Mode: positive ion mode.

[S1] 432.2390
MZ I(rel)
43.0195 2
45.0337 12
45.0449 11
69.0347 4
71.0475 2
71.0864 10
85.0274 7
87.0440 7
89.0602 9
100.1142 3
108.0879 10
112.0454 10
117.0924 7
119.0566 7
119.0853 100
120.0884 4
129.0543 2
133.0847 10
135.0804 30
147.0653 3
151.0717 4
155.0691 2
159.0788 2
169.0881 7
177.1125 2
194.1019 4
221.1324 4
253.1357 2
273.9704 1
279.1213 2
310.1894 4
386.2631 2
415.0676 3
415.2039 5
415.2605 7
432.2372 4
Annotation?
Fragments with one fitting formula: 119.0853 C9H11+, 89.0602 C4H9O2+, 87.0440 C4H7O2+, 71.0864 C5H11+, 45.0337 C2H5O+.

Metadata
Organism or sample type: Homo sapiens
Instrument: 6545 Q-TOF LC/MS
Study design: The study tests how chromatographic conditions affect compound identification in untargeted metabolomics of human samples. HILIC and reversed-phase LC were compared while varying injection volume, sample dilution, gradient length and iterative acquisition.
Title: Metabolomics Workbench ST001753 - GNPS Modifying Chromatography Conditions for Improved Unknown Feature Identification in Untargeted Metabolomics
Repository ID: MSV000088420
